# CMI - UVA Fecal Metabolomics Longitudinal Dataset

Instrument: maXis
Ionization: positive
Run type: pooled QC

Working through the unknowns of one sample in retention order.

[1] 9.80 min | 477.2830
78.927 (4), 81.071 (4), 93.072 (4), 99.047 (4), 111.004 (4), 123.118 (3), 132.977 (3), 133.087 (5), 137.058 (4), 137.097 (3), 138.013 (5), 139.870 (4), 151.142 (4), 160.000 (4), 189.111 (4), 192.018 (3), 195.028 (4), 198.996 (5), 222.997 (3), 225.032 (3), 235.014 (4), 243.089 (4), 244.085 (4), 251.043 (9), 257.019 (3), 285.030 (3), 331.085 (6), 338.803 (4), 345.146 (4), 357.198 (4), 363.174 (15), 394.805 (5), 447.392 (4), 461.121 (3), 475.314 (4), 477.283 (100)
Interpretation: Tentative composition C25H42NaO7+.

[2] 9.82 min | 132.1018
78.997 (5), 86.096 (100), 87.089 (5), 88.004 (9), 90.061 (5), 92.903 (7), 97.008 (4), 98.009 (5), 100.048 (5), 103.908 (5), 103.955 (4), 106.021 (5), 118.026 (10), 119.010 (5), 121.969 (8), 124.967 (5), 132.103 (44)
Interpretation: Ion C6H14NO2+, likely [M+H]+ of C6H13NO2; structure open. Likely class: Carboxylic acids and derivatives. Confidence 0.82.
Peak assignments: 86.096: C5H12N+; 132.103: C6H14NO2+ (precursor)
Chance of each structure for C6H13NO2 [M+H]+: Leucine, CC(C)CC(N)C(=O)O (0.30); Isoleucine, CCC(C)C(N)C(=O)O (0.04); something else (0.66)

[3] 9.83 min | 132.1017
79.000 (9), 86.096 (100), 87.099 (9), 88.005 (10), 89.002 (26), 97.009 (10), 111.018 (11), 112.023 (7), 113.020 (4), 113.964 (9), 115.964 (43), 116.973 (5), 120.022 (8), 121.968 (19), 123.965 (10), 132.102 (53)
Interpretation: Ion formula C6H14NO2+; adduct and structure open. A better scan would help confirm this.

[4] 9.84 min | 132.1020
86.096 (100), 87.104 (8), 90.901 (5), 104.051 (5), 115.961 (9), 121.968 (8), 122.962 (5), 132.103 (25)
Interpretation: Ion C6H14NO2+, likely [M+H]+ of C6H13NO2; structure open. Likely class: Carboxylic acids and derivatives. A better scan would help confirm this. Confidence 0.93.
Peak assignments: 86.096: C5H12N+; 132.103: C6H14NO2+ (precursor)
Chance of each structure for C6H13NO2 [M+H]+: Leucine, CC(C)CC(N)C(=O)O (0.48); Isoleucine, CCC(C)C(N)C(=O)O (0.06); something else (0.46)

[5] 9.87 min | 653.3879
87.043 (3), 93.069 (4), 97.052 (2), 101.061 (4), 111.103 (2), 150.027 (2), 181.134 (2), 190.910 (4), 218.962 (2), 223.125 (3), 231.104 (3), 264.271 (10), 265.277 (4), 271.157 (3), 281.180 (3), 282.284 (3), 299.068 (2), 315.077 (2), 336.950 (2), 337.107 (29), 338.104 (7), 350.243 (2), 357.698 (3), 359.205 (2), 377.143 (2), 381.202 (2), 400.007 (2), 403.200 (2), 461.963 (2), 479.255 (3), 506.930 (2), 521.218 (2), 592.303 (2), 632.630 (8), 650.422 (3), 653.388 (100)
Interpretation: By mass alone: 93.069 C7H9+, 87.043 C4H7O2+. No confident formula. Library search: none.

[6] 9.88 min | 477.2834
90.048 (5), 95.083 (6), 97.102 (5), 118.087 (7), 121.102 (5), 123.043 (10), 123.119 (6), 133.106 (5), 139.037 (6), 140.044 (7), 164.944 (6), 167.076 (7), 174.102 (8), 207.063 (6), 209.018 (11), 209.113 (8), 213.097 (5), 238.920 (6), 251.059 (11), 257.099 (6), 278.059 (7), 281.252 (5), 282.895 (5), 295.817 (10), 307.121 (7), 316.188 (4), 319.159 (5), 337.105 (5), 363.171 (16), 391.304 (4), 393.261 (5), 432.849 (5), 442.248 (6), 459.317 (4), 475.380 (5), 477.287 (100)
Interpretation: By mass alone: 121.102 C9H13+, 97.102 C7H13+. No confident formula. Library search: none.

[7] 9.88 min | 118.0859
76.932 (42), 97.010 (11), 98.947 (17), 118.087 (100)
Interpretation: Ion formula C5H12NO2+; adduct and structure open. A better scan would help confirm this.

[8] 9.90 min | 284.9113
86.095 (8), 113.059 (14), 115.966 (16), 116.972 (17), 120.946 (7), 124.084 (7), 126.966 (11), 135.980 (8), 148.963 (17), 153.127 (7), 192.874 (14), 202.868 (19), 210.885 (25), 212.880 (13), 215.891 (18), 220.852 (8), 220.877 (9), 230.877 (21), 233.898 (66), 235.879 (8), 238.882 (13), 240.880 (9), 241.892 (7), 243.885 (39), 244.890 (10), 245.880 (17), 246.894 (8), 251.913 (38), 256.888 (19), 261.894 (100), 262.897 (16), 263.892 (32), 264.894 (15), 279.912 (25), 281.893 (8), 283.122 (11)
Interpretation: Reads as inorganic or metal-containing ion. A better scan would help confirm this. Confidence 0.77.

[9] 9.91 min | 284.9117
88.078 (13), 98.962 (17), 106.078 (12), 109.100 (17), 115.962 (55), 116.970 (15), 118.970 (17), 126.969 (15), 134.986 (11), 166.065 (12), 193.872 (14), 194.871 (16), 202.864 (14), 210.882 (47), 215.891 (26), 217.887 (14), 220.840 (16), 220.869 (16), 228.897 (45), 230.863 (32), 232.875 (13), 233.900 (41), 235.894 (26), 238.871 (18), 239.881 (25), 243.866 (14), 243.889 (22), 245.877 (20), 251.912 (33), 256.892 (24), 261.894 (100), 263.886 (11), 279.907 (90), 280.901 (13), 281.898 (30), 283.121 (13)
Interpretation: Reads as inorganic or metal-containing ion. A better scan would help confirm this. Confidence 0.77.

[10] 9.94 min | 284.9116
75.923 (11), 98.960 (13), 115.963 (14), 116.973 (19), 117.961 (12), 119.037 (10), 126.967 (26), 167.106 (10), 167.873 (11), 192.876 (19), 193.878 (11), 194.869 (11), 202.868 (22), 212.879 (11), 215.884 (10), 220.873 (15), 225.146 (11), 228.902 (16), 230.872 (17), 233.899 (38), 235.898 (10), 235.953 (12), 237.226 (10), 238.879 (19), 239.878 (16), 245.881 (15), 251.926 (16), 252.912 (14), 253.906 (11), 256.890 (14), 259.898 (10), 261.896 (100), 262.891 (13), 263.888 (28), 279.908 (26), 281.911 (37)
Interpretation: Reads as inorganic or metal-containing ion. A better scan would help confirm this. Confidence 0.75.

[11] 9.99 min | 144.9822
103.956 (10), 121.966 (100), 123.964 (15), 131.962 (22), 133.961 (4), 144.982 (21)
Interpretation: Reads as inorganic or metal-containing ion. Confidence 0.80.

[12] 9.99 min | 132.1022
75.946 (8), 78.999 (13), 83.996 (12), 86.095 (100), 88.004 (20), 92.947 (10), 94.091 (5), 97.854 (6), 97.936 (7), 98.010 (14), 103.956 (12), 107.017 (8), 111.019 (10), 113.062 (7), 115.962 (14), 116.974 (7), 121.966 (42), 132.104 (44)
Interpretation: Ion formula C6H14NO2+; adduct and structure open. A better scan would help confirm this.

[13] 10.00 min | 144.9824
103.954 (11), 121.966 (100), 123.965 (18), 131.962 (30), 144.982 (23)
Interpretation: Reads as inorganic or metal-containing ion. A better scan would help confirm this. Confidence 0.66.

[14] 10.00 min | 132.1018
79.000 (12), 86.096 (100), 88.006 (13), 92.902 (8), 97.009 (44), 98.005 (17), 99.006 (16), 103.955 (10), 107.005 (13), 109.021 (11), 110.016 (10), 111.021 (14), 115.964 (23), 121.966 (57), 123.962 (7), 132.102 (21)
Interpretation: Ion formula C6H14NO2+; adduct and structure open. A better scan would help confirm this. Much of the strong signal is not assigned to this ion.
